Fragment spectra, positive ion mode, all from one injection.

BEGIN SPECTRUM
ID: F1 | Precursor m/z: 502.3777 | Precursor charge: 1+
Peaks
(57.071; 177)[C4H9+] (71.086; 464)[C5H11+] (85.102; 283)[C6H13+] (89.060; 999) (121.065; 354)[C8H9O+] (133.086; 679) (147.080; 65)[C10H11O+] (165.091; 358)[C10H13O2+]
(177.112; 76) (209.118; 200)[C12H17O3+] (247.206; 347)[C17H27O+] (271.155; 49)[C14H23O5+] (291.231; 361) (359.205; 69)[C18H31O7+]
END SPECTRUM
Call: Tentatively CCCCCCCCCc1ccc(OCCOCCOCCOCCOCCOCCO)cc1 or a related isomer (C27H48O7, [M+NH4]+). Class: Benzene and substituted derivatives. Eluted at 76.8 min.
Structure candidates for C27H48O7 [M+NH4]+, most likely first: 21% CCCCCCC(C)(C)c1ccc(OCCOCCOCCOCCOCCOCCO)cc1; 14% CCCCCCCCCc1ccc(OCCOCCOCCOCCOCCOCCO)cc1; 65% not listed

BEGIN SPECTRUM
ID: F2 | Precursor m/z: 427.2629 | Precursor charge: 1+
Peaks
(92.050; 112)[C6H6N+] (95.086; 82)[C7H11+] (177.066; 174)[C9H9N2O2+] (189.164; 87)[C14H21+] (235.170; 98)[C15H23O2+] (249.185; 217)[C16H25O2+] (349.227; 369)[C23H29N2O+ loss of C2H6O3] (367.238; 70)[C23H31N2O2+ loss of C2H4O2]
(377.222; 85)[C24H29N2O2+ loss of CH6O2] (381.254; 114)[C24H33N2O2+ loss of CH2O2] (395.232; 82)[C24H31N2O3+ loss of CH4O] (399.265; 102)[C24H35N2O3+ loss of CO] (409.249; 999)[C25H33N2O3+ loss of H2O] (427.260; 622)[C25H35N2O4+ (precursor)]
END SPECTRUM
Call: Tentative composition C25H35N2O4+. Eluted at 76.8 min.

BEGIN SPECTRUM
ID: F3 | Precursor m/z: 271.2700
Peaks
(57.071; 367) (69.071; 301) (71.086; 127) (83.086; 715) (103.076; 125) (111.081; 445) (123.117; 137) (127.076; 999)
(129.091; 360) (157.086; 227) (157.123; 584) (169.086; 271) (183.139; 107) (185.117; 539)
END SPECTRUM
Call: By mass alone: 71.086 C5H11+, 69.071 C5H9+, 57.071 C4H9+. Eluted at 76.9 min.

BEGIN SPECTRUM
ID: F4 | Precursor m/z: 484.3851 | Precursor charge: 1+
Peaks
(57.071; 198)[C4H9+] (71.086; 266)[C5H11+] (73.066; 66)[C4H9O+] (85.102; 257)[C6H13+] (89.060; 999)[C4H9O2+] (99.118; 25) (107.071; 45)[C4H11O3+] (117.092; 47)[C6H13O2+]
(133.086; 479)[C6H13O3+] (141.164; 40) (177.112; 103)[C8H17O4+]
END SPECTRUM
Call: Tentatively CCCCCCCCCCOCCOCCOCCOCCOCCOCCOCCO or a related isomer (C24H50O8, [M+NH4]+). Class: Organooxygen compounds. Eluted at 75.0 min.
Structure candidates for C24H50O8 [M+NH4]+, most likely first: 67% CCCCCCCCCCOCCOCCOCCOCCOCCOCCOCCO; 33% not listed

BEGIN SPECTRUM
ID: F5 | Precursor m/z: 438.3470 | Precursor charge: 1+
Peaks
(57.071; 216)[C4H9+] (71.087; 212)[C5H11+] (85.102; 170)[C6H13+] (87.045; 999)[C4H7O2+] (89.061; 428)[C4H9O2+] (133.086; 227)[C6H13O3+] (177.112; 26) (239.149; 38)
END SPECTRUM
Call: Tentatively CCCCCCCCCCOCCOCCOCCOCCOCCOC(C)=O or a related isomer (C22H44O7, [M+NH4]+). Eluted at 77.4 min.
Structure candidates for C22H44O7 [M+NH4]+, most likely first: 68% CCCCCCCCCCOCCOCCOCCOCCOCCOC(C)=O; 32% not listed

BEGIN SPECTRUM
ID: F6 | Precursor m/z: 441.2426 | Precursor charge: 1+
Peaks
(106.029; 361)[C6H4NO+] (189.165; 46)[C14H21+] (211.087; 133)[C13H11N2O+] (255.077; 41)[C14H11N2O3+] (335.213; 62)[C22H27N2O+] (336.221; 52) (351.243; 482)[C23H31N2O+ loss of C2H2O4] (353.151; 47)[C20H21N2O4+ loss of C5H12O]
(363.207; 561)[C23H27N2O2+ loss of C2H6O3] (367.164; 75)[C21H23N2O4+ loss of C4H10O] (381.217; 81)[C23H29N2O3+ loss of C2H4O2] (391.201; 126)[C24H27N2O3+ loss of CH6O2] (395.233; 853)[C24H31N2O3+ loss of CH2O2] (423.228; 999)[C25H31N2O4+ loss of H2O]
END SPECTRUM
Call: Likely formula C25H32N2O5 ([M+H]+, ion C25H33N2O5+). Eluted at 77.0 min.

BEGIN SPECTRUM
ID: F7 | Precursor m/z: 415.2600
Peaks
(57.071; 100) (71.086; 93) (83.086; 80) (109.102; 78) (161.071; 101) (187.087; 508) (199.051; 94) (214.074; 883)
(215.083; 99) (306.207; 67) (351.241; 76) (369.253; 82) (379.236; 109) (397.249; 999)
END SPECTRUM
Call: Ranked ion formulas (unconfirmed): C24H35N2O4+ 0.85. Top candidate: [M+H]+ of C24H34N2O4. Under C24H35N2O4+: main product ions: 397.249 C24H33N2O3+, 369.253 C23H33N2O2+, 306.207 C18H28NO3+, 215.083 C12H11N2O2+, 199.051 C11H7N2O2+, 187.087 C11H11N2O+, 161.071 C9H9N2O+, 109.102 C8H13+, 83.086 C6H11+, 71.086 C5H11+, 57.071 C4H9+. Losses from the precursor: H2O to 397.249, 2 H2O to 379.236. Eluted at 76.6 min.

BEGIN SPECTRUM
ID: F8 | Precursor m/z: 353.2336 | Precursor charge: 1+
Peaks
(57.071; 40) (181.049; 32) (209.117; 563)[C12H17O3+] (237.112; 999)[C13H17O4+] (255.123; 106)[C13H19O5+ loss of C7H14] (293.175; 50)[C17H25O4+ loss of C3H8O] (297.170; 23)
END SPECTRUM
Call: Likely formula C20H32O5 ([M+H]+, ion C20H33O5+). Eluted at 75.9 min.

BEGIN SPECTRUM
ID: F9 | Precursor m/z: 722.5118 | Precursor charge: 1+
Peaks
(57.071; 159)[C4H9+] (58.004; 43) (71.086; 355)[C5H11+] (85.102; 175)[C6H13+] (87.045; 182)[C4H7O2+] (89.060; 999)[C4H9O2+] (121.065; 76)[C8H9O+] (133.086; 539)[C6H13O3+]
(147.081; 62)[C10H11O+] (167.107; 39) (177.112; 67)[C8H17O4+] (247.205; 288)[C17H27O+] (291.231; 251) (310.031; 39)
END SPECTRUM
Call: Tentatively CCCCCCCCCc1ccc(OCCOCCOCCOCCOCCOCCOCCOCCOCCOCCOCCO)cc1 or a related isomer (C37H68O12, [M+NH4]+). Class: Phenol ethers. Eluted at 76.7 min.
Structure candidates for C37H68O12 [M+NH4]+, most likely first: 37% CCCCCCCCCc1ccc(OCCOCCOCCOCCOCCOCCOCCOCCOCCOCCOCCO)cc1; 11% CCCCCCC(C)(C)c1ccc(OCCOCCOCCOCCOCCOCCOCCOCCOCCOCCOCCO)cc1; 6% CCC(C)CCC(CC)c1ccc(OCCOCCOCCOCCOCCOCCOCCOCCOCCOCCOCCO)cc1; 46% not listed

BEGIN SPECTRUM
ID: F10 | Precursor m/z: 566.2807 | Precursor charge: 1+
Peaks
(151.040; 69)[C8H7O3+] (192.139; 143)[C12H18NO+] (217.051; 32) (248.201; 999)[C16H26NO+] (272.201; 98)[C18H26NO+] (301.070; 238)[C16H13O6+] (316.191; 27) (338.214; 28)
(356.222; 109)[C22H30NO3+] (512.243; 30) (530.258; 146)[C32H36NO6+ loss of 2 H2O] (548.267; 30)
END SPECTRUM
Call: Tentative composition C32H40NO8+. Eluted at 76.5 min.

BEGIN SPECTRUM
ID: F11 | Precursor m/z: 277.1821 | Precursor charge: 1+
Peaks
(57.071; 100)[C4H9+] (159.117; 21) (179.107; 53)[C11H15O2+ loss of C6H10O] (235.169; 996)[C15H23O2+ loss of C2H2O] (277.180; 999)[C17H25O3+ (precursor)]
END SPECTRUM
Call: Likely formula C17H24O3 ([M+H]+, ion C17H25O3+). Eluted at 75.7 min.
Structure candidates for C17H24O3 [M+H]+, most likely first: 9% (3,6-ditert-butyl-2-formylphenyl) acetate, CC(=O)Oc1c(C(C)(C)C)ccc(C(C)(C)C)c1C=O; 4% (2,6-ditert-butyl-4-formylphenyl) acetate, CC(=O)Oc1c(C(C)(C)C)cc(C=O)cc1C(C)(C)C; 3% CC(=O)OC=C1C=C(C(C)(C)C)C(=O)C(C(C)(C)C)=C1; 84% not listed

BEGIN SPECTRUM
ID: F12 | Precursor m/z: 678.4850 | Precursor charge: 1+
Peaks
(57.071; 170)[C4H9+] (71.086; 427)[C5H11+] (85.102; 215)[C6H13+] (87.045; 185)[C4H7O2+] (89.061; 999)[C4H9O2+] (121.066; 137)[C8H9O+] (131.070; 35) (133.086; 565)[C6H13O3+]
(147.081; 110)[C10H11O+] (149.096; 35) (165.091; 118)[C10H13O2+] (177.113; 138)[C8H17O4+] (247.205; 347)[C17H27O+] (291.231; 379)[C19H31O2+]
END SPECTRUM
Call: Tentatively CC(C)CCCCCCc1ccc(OCCOCCOCCOCCOCCOCCOCCOCCOCCOCCO)cc1 or a related isomer (C35H64O11, [M+NH4]+). Class: Phenol ethers. Eluted at 76.7 min.
Structure candidates for C35H64O11 [M+NH4]+, most likely first: 29% CCCCCCCCCc1ccc(OCCOCCOCCOCCOCCOCCOCCOCCOCCOCCO)cc1; 14% CCCCCCC(C)(C)c1ccc(OCCOCCOCCOCCOCCOCCOCCOCCOCCOCCO)cc1; 6% CC(C)C(C)CC(C)(C)c1ccc(OCCOCCOCCOCCOCCOCCOCCOCCOCCOCCO)cc1; 3% CC(C)CCCCCCc1ccc(OCCOCCOCCOCCOCCOCCOCCOCCOCCOCCO)cc1; 48% not listed

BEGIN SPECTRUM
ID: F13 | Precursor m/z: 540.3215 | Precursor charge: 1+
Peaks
(83.050; 182)[C5H7O+] (107.050; 137)[C7H7O+] (149.060; 83)[C9H9O2+] (163.112; 69)[C11H15O+] (203.091; 29) (205.123; 70)[C13H17O2+] (219.174; 483)[C15H23O+] (245.102; 999)[C11H17O6+]
(351.144; 910)[C18H23O7+] (407.207; 131)[C22H31O7+]
END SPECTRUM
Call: Likely formula C28H42O9 ([M+NH4]+, ion C28H46NO9+). Eluted at 77.0 min.
Structure candidates for C28H42O9 [M+NH4]+, most likely first: 20% CC(=O)OCC(COC(C)=O)(COC(C)=O)COC(=O)CCc1cc(C(C)(C)C)c(O)c(C(C)(C)C)c1 (in silico); 80% not listed

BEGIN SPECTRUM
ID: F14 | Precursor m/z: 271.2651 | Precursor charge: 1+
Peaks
(57.071; 449)[C4H9+] (69.071; 207)[C5H9+] (71.050; 98)[C4H7O+] (71.086; 250)[C5H11+] (81.071; 216)[C6H9+] (83.086; 275)[C6H11+] (95.086; 229)[C7H11+] (97.102; 185)[C7H13+]
(99.045; 591) (113.060; 517) (141.055; 999) (225.203; 140) (225.222; 842)[C15H29O+ loss of C2H6O] (271.263; 562)[C17H35O2+ (precursor)]
END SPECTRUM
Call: Likely formula C17H34O2 ([M+H]+, ion C17H35O2+). Eluted at 76.8 min.

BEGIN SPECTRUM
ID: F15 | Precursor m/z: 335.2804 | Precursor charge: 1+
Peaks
(57.071; 255)[C4H9+] (71.087; 284)[C5H11+] (73.066; 25) (83.087; 24) (85.102; 260)[C6H13+] (89.061; 999) (107.071; 61)[C4H11O3+] (133.086; 278)
(151.097; 26) (177.112; 28) (195.124; 67)[C8H19O5+]
END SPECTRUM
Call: Tentatively 2-[2-[2-(2-decoxyethoxy)ethoxy]ethoxy]ethanol, CCCCCCCCCCOCCOCCOCCOCCO or a related isomer (C18H38O5, [M+H]+). Class: Organooxygen compounds. Eluted at 74.7 min.
Structure candidates for C18H38O5 [M+H]+, most likely first: 70% 2-[2-[2-(2-decoxyethoxy)ethoxy]ethoxy]ethanol, CCCCCCCCCCOCCOCCOCCOCCO; 30% not listed

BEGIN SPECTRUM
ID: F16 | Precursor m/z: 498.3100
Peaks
(57.071; 112) (83.050; 136)[C5H7O+] (89.060; 166)[C4H9O2+] (107.050; 84)[C7H7O+] (121.065; 50)[C8H9O+] (133.086; 84)[C6H13O3+] (149.061; 104)[C9H9O2+] (163.112; 73)[C11H15O+]
(203.092; 999)[C9H15O5+] (219.174; 246)[C15H23O+] (309.133; 667)[C16H21O6+] (351.144; 274) (365.196; 196)[C20H29O6+] (407.208; 90)
END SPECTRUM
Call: Tentative composition C26H44NO8+. Eluted at 75.4 min.
Structure candidates for C26H40O8 [M+NH4]+, most likely first: 11% CC(=O)OCC(CO)(COC(C)=O)COC(=O)CCc1cc(C(C)(C)C)c(O)c(C(C)(C)C)c1 (in silico); 89% not listed

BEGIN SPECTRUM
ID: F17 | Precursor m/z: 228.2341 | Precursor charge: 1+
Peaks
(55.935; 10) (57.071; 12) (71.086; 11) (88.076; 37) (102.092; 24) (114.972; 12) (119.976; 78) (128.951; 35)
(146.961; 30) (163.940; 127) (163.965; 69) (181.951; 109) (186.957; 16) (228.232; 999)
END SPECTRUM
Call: Composition C14H30NO+; not identified further. Eluted at 76.3 min.

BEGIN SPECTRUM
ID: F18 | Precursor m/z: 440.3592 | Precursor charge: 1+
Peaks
(57.071; 196)[C4H9+] (71.087; 238)[C5H11+] (73.066; 44)[C4H9O+] (83.086; 31) (85.102; 255)[C6H13+] (89.061; 999)[C4H9O2+] (107.071; 41)[C4H11O3+] (133.086; 417)[C6H13O3+]
(141.164; 40)[C10H21+] (177.112; 89)[C8H17O4+] (185.191; 29) (283.176; 36) (337.228; 34) (407.258; 34)
END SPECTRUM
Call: Tentatively CCCCCCCCCCOCCOCCOCCOCCOCCOCCO or a related isomer (C22H46O7, [M+NH4]+). Class: Organooxygen compounds. Eluted at 74.9 min.
Structure candidates for C22H46O7 [M+NH4]+, most likely first: 64% CCCCCCCCCCOCCOCCOCCOCCOCCOCCO; 6% CC(C)CCCCCCCOCCOCCOCCOCCOCCOCCO; 30% not listed

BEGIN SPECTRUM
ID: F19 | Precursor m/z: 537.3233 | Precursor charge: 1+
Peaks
(194.010; 179)[C9H8NS2+] (283.263; 999)[C18H35O2+] (370.332; 435)[C22H44NO3+]
END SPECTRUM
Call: Likely formula C29H48N2O3S2 ([M+H]+, ion C29H49N2O3S2+). Eluted at 77.1 min.
Structure candidates for C29H48N2O3S2 [M+H]+, most likely first: 23% CCCCCCCCCCCCCCCC(=O)OCCN(CCO)CCSc1nc2ccccc2s1 (in silico); 77% not listed

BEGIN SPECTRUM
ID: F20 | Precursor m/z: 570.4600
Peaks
(57.035; 83) (57.071; 329) (59.050; 536)[C3H7O+] (71.087; 370)[C5H11+] (85.102; 305)[C6H13+] (87.045; 81)[C4H7O2+] (89.060; 999)[C4H9O2+] (117.092; 96)[C6H13O2+]
(133.086; 758)[C6H13O3+] (177.113; 88)[C8H17O4+] (199.917; 70) (213.917; 72) (424.472; 72) (533.488; 66)
END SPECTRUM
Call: Tentatively CCCCCCCCCCCCCOCCOCCOCCOCCOCCOCCOCCOCCO or a related isomer (C29H60O9, [M+NH4]+). Class: Organooxygen compounds. Eluted at 77.4 min.
Structure candidates for C29H60O9 [M+NH4]+, most likely first: 52% CCCCCCCCCCCCCOCCOCCOCCOCCOCCOCCOCCOCCO; 5% CC(C)CCCCCCCCCCOCCOCCOCCOCCOCCOCCOCCOCCO; 4% CCCCCCCCCCCC(C)OCCOCCOCCOCCOCCOCCOCCOCCO; 39% not listed

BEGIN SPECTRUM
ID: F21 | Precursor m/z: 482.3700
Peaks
(57.071; 84)[C4H9+] (71.087; 93)[C5H11+] (85.102; 104)[C6H13+] (87.045; 999)[C4H7O2+] (89.060; 159)[C4H9O2+] (99.118; 22) (133.086; 76)[C6H13O3+]
END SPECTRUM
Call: Tentatively CCCCCCCCCCOCCOCCOCCOCCOCCOCCOC(C)=O or a related isomer (C24H48O8, [M+NH4]+). Eluted at 77.2 min.
Structure candidates for C24H48O8 [M+NH4]+, most likely first: 69% CCCCCCCCCCOCCOCCOCCOCCOCCOCCOC(C)=O; 31% not listed

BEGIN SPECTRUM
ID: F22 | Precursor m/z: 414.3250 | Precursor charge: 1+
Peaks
(57.071; 258)[C4H9+] (64.960; 50) (71.086; 630)[C5H11+] (85.102; 356)[C6H13+] (89.060; 999) (121.065; 875)[C8H9O+] (133.086; 582) (165.091; 688)[C10H13O2+]
(183.103; 192)[C10H15O3+] (208.089; 53) (209.117; 104)[C12H17O3+] (227.129; 58)[C12H19O4+] (247.207; 103) (271.154; 702)[C14H23O5+]
END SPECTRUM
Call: Tentatively nonoxynol 4, CCCCCCCCCc1ccc(OCCOCCOCCOCCO)cc1 or a related isomer (C23H40O5, [M+NH4]+). Eluted at 76.9 min.
Structure candidates for C23H40O5 [M+NH4]+, most likely first: 30% CCCCCCC(C)(C)c1ccc(OCCOCCOCCOCCO)cc1; 15% nonoxynol 4, CCCCCCCCCc1ccc(OCCOCCOCCOCCO)cc1; 55% not listed

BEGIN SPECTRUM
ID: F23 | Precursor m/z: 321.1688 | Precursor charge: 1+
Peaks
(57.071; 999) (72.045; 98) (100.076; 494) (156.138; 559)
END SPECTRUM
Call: By mass alone: 100.076 C5H10NO+, 72.045 C3H6NO+, 57.071 C4H9+. Eluted at 76.1 min.

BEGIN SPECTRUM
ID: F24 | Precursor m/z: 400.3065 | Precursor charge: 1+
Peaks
(57.071; 536) (89.060; 698) (121.065; 684)[C8H9O+] (133.087; 299) (147.081; 84)[C10H11O+] (165.091; 657)[C10H13O2+] (177.114; 80) (209.118; 215)[C12H17O3+]
(232.785; 43) (233.191; 63) (250.274; 47) (271.154; 999)[C14H23O5+ (piece *c1ccc(OCCOCCOCCOCCO)cc1)] (277.217; 57) (379.437; 52)
END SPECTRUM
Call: [M+NH4]+ of C22H38O5, probably Triton X-45(n=4), CC(C)(C)CC(C)(C)c1ccc(OCCOCCOCCOCCO)cc1. Class: Benzene and substituted derivatives. Eluted at 75.5 min.
Structure candidates for C22H38O5 [M+NH4]+, most likely first: 79% Triton X-45(n=4), CC(C)(C)CC(C)(C)c1ccc(OCCOCCOCCOCCO)cc1; 21% not listed

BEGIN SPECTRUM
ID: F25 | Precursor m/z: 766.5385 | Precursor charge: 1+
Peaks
(57.071; 94)[C4H9+] (71.086; 349)[C5H11+] (85.102; 218)[C6H13+] (87.045; 316)[C4H7O2+] (89.061; 999)[C4H9O2+] (121.065; 65)[C8H9O+] (133.086; 573)[C6H13O3+] (147.081; 106)[C10H11O+]
(177.114; 75)[C8H17O4+] (247.207; 270)[C17H27O+] (291.232; 358)[C19H31O2+] (308.376; 48) (487.131; 60) (702.164; 61)
END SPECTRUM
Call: Tentatively CCCCCCCCCc1ccc(OCCOCCOCCOCCOCCOCCOCCOCCOCCOCCOCCOCCO)cc1 or a related isomer (C39H72O13, [M+NH4]+). Class: Phenol ethers. Eluted at 76.7 min.
Structure candidates for C39H72O13 [M+NH4]+, most likely first: 34% CCCCCCCCCc1ccc(OCCOCCOCCOCCOCCOCCOCCOCCOCCOCCOCCOCCO)cc1; 10% CCCCCCC(C)(C)c1ccc(OCCOCCOCCOCCOCCOCCOCCOCCOCCOCCOCCOCCO)cc1; 6% CCC(C)CCC(CC)c1ccc(OCCOCCOCCOCCOCCOCCOCCOCCOCCOCCOCCOCCO)cc1; 3% CCCCC(CCCC)c1ccc(OCCOCCOCCOCCOCCOCCOCCOCCOCCOCCOCCOCCO)cc1; 47% not listed

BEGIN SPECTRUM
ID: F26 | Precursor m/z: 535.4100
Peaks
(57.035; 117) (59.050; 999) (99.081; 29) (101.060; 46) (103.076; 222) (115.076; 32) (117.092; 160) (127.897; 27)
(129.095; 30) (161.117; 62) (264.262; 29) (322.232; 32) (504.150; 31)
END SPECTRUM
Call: By mass alone: 117.092 C6H13O2+, 103.076 C5H11O2+, 59.050 C3H7O+, 57.035 C3H5O+. Eluted at 77.0 min.

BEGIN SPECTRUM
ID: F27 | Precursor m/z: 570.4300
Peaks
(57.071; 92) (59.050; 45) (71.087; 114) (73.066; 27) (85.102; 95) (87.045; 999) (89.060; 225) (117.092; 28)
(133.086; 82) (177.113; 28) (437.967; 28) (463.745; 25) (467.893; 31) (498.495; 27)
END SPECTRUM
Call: Ranked ion formulas (unconfirmed): C32H61NO5P+ 0.18; C34H56N3O4+ 0.11. By mass alone: 89.060 C4H9O2+, 87.045 C4H7O2+, 85.102 C6H13+, 71.087 C5H11+, 57.071 C4H9+. Possible markers: 89.060 (polyethylene glycol unit). Eluted at 77.0 min.

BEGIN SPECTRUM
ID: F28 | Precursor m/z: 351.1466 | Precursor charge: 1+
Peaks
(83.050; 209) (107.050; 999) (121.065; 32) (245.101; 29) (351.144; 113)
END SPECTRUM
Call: Ranked ion formulas (unconfirmed): C18H23O7+ 0.68. Top candidate: [M+H]+ of C18H22O7. Under C18H23O7+: fragment formulas: 107.050 C7H7O+, 83.050 C5H7O+. Eluted at 77.0 min.

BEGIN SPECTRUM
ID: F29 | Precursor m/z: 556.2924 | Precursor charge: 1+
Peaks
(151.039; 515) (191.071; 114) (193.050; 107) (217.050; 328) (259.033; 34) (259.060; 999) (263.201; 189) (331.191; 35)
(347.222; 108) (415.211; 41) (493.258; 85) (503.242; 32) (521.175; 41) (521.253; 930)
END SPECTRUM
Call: Ranked ion formulas (unconfirmed): C31H42NO8+ 0.35; C24H47NO11P+ 0.14. Losses from the precursor: H2O + NH3 to 521.253. Eluted at 74.5 min.

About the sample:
Source: Streptomyces coelicolor
Acquired on: Diones UltiMate 3000
Preparation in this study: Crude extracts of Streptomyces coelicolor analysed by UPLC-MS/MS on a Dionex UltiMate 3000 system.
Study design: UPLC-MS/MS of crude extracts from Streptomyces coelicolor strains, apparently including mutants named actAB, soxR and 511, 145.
Title: Streptomyces data August 2019
